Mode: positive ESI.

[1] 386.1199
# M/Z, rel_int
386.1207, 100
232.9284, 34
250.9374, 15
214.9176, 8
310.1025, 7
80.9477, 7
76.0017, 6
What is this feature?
Best ion formula, uncertain: C18H21NNaO7+. This ion alone may not settle the call. Retention 179 s.

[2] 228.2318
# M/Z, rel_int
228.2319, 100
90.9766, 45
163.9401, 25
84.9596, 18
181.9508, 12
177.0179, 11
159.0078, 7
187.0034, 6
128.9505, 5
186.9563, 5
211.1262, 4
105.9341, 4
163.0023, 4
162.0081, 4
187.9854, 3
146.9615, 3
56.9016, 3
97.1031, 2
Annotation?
Best ion formula, uncertain: C14H30NO+. This spectrum alone may not be enough to confirm it. Much of the strong signal is not assigned to this ion. Retention 182 s.

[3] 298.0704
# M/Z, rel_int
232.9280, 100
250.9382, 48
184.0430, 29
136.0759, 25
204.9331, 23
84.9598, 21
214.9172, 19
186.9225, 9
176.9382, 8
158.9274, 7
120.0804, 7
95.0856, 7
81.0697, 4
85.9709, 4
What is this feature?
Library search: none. No formula scored well. Fragments with one fitting formula: 136.0759 C8H10NO+, 95.0856 C7H11+. Commonly read as 136.0759 (tyrosine immonium), though other structures fit. Retention 196 s.

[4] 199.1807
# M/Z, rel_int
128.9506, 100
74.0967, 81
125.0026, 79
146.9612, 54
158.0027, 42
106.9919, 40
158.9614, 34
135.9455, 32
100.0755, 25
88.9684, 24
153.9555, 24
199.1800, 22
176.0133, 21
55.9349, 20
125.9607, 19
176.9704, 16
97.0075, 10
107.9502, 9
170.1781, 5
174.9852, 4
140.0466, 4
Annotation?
Best ion formula, uncertain: C11H23N2O+. This spectrum alone may not be enough to confirm it. Much of the strong signal is not assigned to this ion. Retention 204 s.

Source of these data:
Sample origin: Mus musculus
Acquired on: Q Exactive
Preparation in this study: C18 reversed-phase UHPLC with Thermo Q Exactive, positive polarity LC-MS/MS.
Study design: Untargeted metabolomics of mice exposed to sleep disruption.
Strain: C57BL/6N
Method: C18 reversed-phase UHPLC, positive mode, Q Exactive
Material: standard mix
Run type: standard
Title: ONR MouseStudy
Repository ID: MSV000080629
